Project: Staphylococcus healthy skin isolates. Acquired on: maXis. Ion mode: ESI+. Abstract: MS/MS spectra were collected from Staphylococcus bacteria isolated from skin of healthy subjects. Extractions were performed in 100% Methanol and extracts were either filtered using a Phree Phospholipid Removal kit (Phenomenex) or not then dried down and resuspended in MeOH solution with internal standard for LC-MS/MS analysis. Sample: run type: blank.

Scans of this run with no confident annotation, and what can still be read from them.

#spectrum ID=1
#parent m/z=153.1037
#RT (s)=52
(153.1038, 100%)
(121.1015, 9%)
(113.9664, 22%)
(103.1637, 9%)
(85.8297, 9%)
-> Best ion formula, uncertain: C8H13N2O+. A better scan would help confirm this.

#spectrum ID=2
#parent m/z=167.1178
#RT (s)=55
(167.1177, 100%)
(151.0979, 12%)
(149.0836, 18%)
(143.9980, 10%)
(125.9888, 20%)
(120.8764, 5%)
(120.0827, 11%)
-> Best ion formula, uncertain: C9H15N2O+. A better scan would help confirm this.

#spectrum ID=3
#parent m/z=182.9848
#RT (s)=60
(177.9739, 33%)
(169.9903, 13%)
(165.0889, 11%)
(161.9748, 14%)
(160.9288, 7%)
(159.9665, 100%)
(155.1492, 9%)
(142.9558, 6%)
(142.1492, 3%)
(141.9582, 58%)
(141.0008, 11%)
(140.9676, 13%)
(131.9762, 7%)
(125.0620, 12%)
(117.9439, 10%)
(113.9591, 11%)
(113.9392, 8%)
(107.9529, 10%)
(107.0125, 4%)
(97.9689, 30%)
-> Reads as inorganic or metal-containing ion.

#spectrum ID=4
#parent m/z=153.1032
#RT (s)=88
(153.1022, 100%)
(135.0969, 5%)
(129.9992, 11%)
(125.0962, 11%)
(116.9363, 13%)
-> Best ion formula, uncertain: C8H13N2O+. A better scan would help confirm this.

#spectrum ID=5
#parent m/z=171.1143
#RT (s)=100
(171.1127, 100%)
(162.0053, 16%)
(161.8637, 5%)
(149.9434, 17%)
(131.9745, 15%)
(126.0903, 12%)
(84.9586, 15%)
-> Ion formula C8H15N2O2+; adduct and structure open. A better scan would help confirm this.

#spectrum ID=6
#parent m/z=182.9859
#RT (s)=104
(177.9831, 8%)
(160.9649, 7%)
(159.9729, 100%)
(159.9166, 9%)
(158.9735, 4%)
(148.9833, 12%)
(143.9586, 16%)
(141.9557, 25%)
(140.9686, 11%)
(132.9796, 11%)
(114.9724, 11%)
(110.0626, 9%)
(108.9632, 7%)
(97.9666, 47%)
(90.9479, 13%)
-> Reads as inorganic or metal-containing ion.

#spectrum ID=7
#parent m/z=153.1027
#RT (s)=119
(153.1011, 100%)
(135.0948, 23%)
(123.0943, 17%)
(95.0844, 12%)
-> Ion formula C8H13N2O+; adduct and structure open. A better scan would help confirm this.

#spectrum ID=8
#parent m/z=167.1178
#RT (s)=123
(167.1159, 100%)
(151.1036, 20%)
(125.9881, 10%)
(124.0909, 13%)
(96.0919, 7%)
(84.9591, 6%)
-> Best ion formula, uncertain: C9H15N2O+. A better scan would help confirm this.

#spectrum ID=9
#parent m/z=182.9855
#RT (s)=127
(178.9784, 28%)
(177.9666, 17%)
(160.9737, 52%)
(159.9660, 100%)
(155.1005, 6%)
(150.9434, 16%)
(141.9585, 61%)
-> Reads as inorganic or metal-containing ion.

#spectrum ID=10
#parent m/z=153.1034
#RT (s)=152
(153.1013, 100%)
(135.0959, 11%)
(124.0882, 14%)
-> Best ion formula, uncertain: C8H13N2O+. A better scan would help confirm this.

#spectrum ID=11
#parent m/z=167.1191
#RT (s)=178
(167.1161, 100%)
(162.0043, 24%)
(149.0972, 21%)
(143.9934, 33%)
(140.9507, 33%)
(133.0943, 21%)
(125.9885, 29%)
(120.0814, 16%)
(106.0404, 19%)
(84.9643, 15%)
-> Best ion formula, uncertain: C9H15N2O+. A better scan would help confirm this. Much of the strong signal is not assigned to this ion.

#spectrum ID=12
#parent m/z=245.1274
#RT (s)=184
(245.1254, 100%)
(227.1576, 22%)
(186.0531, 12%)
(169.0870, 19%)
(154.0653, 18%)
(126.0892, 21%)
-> Best ion formula, uncertain: C14H17N2O2+. A better scan would help confirm this.
Peak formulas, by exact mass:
154.0653 = C11H8N+ (C3H9NO2 lost)
186.0531 = C11H8NO2+ (C3H9N lost)
245.1254 = precursor

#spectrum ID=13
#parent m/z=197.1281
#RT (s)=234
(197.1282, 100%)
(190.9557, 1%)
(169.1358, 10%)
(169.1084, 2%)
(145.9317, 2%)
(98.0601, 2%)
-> Best ion formula, uncertain: C10H17N2O2+.

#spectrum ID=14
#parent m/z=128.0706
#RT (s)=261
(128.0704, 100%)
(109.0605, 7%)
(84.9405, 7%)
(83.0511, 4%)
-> Best ion formula, uncertain: C6H10NO2+.

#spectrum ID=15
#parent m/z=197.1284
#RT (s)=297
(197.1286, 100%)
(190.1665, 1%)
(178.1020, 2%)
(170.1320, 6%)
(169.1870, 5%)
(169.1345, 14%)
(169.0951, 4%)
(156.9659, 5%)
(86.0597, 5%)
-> Best ion formula, uncertain: C10H17N2O2+.
Peak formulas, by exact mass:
86.0597 = C4H8NO+
169.0951 = C8H13N2O2+ (C2H4 lost)
169.1345 = C9H17N2O+ (CO lost)
197.1286 = precursor

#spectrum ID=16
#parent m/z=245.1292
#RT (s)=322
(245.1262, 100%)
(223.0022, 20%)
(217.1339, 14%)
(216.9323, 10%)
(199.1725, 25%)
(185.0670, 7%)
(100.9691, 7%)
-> Best ion formula, uncertain: C14H17N2O2+. A better scan would help confirm this.
